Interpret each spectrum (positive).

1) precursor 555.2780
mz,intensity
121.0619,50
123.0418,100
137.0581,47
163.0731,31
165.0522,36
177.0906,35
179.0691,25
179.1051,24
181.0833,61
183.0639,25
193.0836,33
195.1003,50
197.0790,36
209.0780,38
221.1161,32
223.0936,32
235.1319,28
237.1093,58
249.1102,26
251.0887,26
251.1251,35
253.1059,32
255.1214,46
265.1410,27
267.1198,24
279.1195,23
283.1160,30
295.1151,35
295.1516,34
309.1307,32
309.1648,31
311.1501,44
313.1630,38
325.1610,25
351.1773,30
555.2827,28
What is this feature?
Tentative formulas, best first: C26H44NaO11+ 0.13. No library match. Observed at 763 s.

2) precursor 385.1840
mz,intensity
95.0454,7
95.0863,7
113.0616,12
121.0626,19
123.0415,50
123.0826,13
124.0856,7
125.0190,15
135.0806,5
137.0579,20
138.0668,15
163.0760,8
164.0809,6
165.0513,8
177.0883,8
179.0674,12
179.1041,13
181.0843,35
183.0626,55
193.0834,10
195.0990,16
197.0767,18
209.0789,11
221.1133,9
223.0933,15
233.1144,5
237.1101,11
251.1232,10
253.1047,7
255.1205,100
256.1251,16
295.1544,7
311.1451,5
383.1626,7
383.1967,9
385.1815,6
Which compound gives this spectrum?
Ion formula probably C17H30NaO8+. Estimated probability 0.60. Observed at 738 s.

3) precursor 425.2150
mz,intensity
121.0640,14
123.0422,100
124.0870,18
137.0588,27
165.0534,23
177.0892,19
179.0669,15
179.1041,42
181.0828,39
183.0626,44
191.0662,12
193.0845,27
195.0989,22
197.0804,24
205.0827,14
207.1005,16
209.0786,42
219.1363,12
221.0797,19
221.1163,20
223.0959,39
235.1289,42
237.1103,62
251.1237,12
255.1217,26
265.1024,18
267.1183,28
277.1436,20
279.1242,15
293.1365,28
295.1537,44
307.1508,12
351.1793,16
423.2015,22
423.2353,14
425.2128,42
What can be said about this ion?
Fragments: 293.1365 C14H22NaO5+, 223.0959 C12H15O4+, 205.0827 C10H14NaO3+, 165.0534 C9H9O3+. Ion C20H34NaO8+, likely [M+Na]+ of C20H34O8; structure open. Estimated probability 0.88. Observed at 762 s.

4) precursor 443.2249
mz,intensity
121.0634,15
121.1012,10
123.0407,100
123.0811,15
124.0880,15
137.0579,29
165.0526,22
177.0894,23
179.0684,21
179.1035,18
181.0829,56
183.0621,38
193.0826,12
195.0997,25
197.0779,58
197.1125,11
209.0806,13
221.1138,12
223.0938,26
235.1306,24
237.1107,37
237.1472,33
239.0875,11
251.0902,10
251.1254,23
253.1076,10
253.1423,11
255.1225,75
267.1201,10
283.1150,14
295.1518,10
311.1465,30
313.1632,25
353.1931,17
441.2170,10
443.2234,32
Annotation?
Ion formula probably C20H36NaO9+. This scan alone may not settle the call. Estimated probability 0.64. Observed at 743 s.

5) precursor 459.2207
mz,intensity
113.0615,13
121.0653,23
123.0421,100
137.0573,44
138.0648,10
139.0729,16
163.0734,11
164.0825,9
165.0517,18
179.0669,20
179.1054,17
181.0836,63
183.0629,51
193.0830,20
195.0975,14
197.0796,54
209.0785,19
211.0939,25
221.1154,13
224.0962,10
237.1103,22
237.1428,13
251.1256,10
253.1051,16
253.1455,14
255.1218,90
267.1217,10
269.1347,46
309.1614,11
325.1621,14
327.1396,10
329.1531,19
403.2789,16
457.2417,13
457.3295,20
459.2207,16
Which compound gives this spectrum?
No formula scored well. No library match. Observed at 756 s.

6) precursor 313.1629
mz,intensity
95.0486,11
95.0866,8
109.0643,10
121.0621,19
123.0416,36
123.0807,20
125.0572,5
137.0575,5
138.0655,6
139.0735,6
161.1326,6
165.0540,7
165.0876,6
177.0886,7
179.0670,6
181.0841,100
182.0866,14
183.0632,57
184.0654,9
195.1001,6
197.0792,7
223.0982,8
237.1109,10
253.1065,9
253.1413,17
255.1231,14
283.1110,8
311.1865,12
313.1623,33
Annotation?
Mass differences fit C2H4O2 to 253.1413. Ion C14H26NaO6+, likely [M+Na]+ of C14H26O6; structure open. Estimated probability 0.76. Observed at 752 s.

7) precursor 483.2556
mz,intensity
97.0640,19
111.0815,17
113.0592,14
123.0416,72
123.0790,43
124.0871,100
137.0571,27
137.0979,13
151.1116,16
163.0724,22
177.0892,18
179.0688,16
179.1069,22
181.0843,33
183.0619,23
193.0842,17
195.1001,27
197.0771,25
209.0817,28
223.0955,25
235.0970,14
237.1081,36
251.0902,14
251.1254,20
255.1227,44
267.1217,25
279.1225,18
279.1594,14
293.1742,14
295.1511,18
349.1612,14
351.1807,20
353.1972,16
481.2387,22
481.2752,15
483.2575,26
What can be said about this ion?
Low-mass fragments fit 111.0815 C7H11O+. No formula scored well. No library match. Observed at 728 s.

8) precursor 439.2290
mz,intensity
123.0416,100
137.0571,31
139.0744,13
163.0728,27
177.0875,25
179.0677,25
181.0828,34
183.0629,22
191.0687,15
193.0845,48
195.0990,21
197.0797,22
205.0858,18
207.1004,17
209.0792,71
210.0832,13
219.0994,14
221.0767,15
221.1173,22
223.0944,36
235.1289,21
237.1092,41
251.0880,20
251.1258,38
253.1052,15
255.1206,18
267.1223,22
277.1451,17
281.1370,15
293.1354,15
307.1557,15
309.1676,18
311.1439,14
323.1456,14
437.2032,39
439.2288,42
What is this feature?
Tentative formulas, best first: C21H36NaO8+ 0.09. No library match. Observed at 758 s.

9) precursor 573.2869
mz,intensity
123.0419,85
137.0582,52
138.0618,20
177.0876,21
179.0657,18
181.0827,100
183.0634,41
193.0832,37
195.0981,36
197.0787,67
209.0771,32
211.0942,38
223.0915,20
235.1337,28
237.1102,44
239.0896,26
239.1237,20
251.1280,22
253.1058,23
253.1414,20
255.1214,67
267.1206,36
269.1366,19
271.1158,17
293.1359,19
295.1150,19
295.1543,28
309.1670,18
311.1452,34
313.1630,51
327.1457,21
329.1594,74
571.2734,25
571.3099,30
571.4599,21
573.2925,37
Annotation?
Tentative formulas, best first: C26H46NaO12+ 0.11. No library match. Observed at 751 s.

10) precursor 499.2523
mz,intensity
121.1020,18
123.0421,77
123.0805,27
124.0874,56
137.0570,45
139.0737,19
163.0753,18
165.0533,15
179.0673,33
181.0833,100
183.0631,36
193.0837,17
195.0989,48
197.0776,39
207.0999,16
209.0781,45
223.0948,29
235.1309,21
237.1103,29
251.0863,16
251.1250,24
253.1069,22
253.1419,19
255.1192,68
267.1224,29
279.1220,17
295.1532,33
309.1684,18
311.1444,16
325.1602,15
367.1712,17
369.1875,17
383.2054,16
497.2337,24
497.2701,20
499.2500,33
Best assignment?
Tentative formulas, best first: C23H40NaO10+ 0.11. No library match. Observed at 733 s.

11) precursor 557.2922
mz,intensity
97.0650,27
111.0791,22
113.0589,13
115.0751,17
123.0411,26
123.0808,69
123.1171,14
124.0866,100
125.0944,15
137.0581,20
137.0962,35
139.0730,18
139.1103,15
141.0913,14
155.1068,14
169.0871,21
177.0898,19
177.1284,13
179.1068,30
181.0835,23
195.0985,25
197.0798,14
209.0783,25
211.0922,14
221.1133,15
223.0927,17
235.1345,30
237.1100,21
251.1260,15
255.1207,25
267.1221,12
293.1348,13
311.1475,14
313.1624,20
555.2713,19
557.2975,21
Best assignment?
Low-mass fragments fit 123.1171 C9H15+. No formula scored well. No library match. Observed at 713 s.

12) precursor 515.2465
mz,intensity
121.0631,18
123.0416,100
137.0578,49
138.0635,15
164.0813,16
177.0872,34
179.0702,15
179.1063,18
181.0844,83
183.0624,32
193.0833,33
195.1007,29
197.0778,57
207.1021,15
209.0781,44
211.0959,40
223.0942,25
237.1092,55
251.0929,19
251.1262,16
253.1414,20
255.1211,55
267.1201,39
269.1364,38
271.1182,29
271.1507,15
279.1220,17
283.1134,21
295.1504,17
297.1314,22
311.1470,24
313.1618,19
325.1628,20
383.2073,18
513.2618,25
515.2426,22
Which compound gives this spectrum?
Ion formula probably C21H35N6O9+. The call may need more than this one scan. Estimated probability 0.71. Observed at 759 s.

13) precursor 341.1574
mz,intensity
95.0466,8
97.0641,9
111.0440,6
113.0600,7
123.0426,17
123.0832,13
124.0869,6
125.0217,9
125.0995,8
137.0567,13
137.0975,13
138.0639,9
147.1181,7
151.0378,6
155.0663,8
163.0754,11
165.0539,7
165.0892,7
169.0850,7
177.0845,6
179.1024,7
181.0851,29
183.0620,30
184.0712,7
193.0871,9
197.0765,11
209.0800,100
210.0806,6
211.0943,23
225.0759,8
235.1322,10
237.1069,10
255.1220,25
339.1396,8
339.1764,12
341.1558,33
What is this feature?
Ion formula probably C15H26NaO7+. Another ion of the same compound would help confirm this. Observed at 738 s.

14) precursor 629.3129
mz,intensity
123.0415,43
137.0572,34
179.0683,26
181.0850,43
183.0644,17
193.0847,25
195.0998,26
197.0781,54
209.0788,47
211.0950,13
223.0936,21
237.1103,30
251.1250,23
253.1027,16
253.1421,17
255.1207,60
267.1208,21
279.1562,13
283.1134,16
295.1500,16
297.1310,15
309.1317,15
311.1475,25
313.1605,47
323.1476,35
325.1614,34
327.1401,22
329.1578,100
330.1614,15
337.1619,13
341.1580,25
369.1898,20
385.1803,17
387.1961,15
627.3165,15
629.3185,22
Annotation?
Tentative formulas, best first: C29H50NaO13+ 0.11. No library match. Observed at 742 s.

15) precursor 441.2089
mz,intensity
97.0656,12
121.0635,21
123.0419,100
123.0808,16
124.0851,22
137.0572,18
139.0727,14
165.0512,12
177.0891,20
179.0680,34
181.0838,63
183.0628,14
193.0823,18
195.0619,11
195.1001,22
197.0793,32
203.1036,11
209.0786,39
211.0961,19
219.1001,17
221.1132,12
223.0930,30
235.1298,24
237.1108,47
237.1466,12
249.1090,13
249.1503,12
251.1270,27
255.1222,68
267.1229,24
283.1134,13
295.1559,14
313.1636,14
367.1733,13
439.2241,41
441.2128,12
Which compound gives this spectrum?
Ion C20H34NaO9+, likely [M+Na]+ of C20H34O9; structure open. This scan alone may not settle the call. Estimated probability 0.74. Observed at 739 s.

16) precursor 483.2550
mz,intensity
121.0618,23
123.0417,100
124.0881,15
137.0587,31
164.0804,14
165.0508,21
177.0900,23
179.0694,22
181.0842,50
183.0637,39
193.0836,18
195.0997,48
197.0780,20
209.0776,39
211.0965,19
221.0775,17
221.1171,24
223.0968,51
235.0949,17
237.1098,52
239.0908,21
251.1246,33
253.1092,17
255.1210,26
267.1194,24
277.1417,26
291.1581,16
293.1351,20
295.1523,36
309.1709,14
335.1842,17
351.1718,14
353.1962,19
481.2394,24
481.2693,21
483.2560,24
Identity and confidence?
Ion formula probably C23H40NaO9+. This scan alone may not settle the call. Estimated probability 0.55. Observed at 763 s.

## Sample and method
Mass spectrometer: maXis
Study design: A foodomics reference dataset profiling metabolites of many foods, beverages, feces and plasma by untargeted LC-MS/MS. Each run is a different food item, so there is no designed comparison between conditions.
Method: C18 RP-UHPLC, positive polarity, Bruker maXis Impact
Run type: blank
Title: CIAO C18-LC-MS/MS Positive Polarity
